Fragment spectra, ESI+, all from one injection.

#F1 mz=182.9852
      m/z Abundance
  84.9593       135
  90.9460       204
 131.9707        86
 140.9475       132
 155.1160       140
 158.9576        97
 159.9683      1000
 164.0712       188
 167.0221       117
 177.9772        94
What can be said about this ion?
Likely inorganic or metal-containing ion. This scan alone may not settle the call. Eluted at 746 s.

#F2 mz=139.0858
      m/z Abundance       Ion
  84.9272        59
  93.0438        61 C5H5N2+ loss of C2H6O
 102.9702        59
 109.0742        50 C6H9N2+ loss of CH2O
 121.0748       334 C7H9N2+ loss of H2O
 124.0044        72
 139.0861      1000 C7H11N2O+ precursor
Annotation?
Best ion formula, uncertain: C7H11N2O+. Eluted at 746 s.
Candidates for C7H10N2O [M+H]+, with the chance of each: 3-(2-methyl-1H-imidazol-5-yl)prop-2-en-1-ol, Cc1ncc(C=CCO)[nH]1 (0.20) | [1-(1H-imidazol-2-yl)cyclopropyl]methanol, OCC1(c2ncc[nH]2)CC1 (0.11) | (3-prop-2-enyl-1H-pyrazol-5-yl)methanol, C=CCc1cc(CO)[nH]n1 (0.05) | 1-pyridazin-3-ylpropan-1-ol, CCC(O)c1cccnn1 (0.03) | something else (0.61)

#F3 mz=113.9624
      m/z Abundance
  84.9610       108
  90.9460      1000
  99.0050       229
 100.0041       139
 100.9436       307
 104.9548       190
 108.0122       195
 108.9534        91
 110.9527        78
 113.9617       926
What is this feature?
Likely inorganic or metal-containing ion. Eluted at 745 s.

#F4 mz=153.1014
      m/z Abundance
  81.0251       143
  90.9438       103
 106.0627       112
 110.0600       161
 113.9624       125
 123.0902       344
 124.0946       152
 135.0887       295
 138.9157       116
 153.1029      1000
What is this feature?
Best ion formula, uncertain: C8H13N2O+. This scan alone may not settle the call. Eluted at 752 s.

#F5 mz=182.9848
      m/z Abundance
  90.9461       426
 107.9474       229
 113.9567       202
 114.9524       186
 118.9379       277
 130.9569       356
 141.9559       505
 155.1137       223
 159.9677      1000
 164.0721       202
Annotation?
Likely inorganic or metal-containing ion. This scan alone may not settle the call. Eluted at 745 s.

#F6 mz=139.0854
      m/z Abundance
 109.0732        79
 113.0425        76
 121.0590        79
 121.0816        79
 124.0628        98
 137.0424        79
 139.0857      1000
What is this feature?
Best ion formula, uncertain: C7H11N2O+. This scan alone may not settle the call. Eluted at 747 s.

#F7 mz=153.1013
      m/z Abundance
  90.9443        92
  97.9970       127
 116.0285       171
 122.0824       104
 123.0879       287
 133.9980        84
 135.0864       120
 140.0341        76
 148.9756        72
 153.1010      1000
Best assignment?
Composition C8H13N2O+; not identified further. This scan alone may not settle the call. Eluted at 746 s.

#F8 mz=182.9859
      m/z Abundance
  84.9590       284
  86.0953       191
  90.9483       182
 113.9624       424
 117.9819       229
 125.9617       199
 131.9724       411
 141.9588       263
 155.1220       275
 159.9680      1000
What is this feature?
Likely inorganic or metal-containing ion. This scan alone may not settle the call. Eluted at 744 s.

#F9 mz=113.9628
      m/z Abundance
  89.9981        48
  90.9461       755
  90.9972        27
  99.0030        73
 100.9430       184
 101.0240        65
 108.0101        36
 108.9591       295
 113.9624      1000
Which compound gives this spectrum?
Likely inorganic or metal-containing ion. Eluted at 741 s.

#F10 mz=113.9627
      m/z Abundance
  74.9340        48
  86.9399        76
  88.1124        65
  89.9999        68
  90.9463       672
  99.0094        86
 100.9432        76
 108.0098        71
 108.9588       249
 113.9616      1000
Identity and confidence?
Likely inorganic or metal-containing ion. Eluted at 742 s.

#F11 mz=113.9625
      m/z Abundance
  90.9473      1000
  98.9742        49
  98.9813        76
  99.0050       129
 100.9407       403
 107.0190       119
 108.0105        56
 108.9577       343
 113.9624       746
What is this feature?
Reads as iron adduct ion (FeC2H4NO+). This scan alone may not settle the call. Eluted at 746 s.

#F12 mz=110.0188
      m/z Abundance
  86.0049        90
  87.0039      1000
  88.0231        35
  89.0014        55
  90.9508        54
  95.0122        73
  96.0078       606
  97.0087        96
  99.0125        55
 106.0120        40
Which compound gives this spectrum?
Reads as magnesium adduct ion (MgC2H7O2Na+). Eluted at 749 s.

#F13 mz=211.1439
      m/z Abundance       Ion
  86.0962       130 C5H12N+
  98.0608        74 C5H8NO+
 100.0803        15
 121.0347        15
 127.0803        18
 152.9814        20
 154.0760        17
 174.9860        15
 183.1503        46
 211.1446      1000 C11H19N2O2+ precursor
Which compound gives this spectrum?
Best ion formula, uncertain: C11H19N2O2+. Eluted at 751 s.

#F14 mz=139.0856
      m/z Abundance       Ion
  79.0214        48
  93.0493        99
  96.9697       119
 109.0740       242 C6H9N2+ loss of CH2O
 121.0749       262 C7H9N2+ loss of H2O
 121.9579        67
 139.0855      1000 C7H11N2O+ precursor
Which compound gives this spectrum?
C7H11N2O+; most likely C7H10N2O as [M+H]+. No structure assigned. This scan alone may not settle the call. Eluted at 743 s.
Candidates for C7H10N2O [M+H]+, with the chance of each: 2-(3-methylpyrazin-2-yl)ethanol, Cc1nccnc1CCO (0.11) | 2-(2-methylpyrimidin-4-yl)ethanol, Cc1nccc(CCO)n1 (0.05) | 2-(2-methylidene-1H-pyrazin-3-yl)ethanol, C=C1NC=CN=C1CCO (0.04) | 2-(3-amino-4-pyridinyl)ethanol, Nc1cnccc1CCO (0.03) | something else (0.77)

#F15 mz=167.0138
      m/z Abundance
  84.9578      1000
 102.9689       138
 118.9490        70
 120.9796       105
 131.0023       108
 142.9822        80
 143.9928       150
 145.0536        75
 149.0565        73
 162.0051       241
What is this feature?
Likely inorganic or metal-containing ion. Eluted at 747 s.

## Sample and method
Study organism: Escherichia coli
Acquired on: maXis 4G
Study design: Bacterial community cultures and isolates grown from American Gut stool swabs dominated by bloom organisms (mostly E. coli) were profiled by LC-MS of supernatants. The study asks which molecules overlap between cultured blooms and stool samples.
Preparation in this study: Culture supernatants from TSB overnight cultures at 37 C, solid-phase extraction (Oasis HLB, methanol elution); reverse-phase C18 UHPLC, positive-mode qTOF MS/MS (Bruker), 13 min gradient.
Extract: solid-phase extraction, methanol eluate
Medium: tryptic soy broth
Material: culture supernatant
Title: AMG Bloom Attack
Keywords: bacteria, cultures, bloom
MassIVE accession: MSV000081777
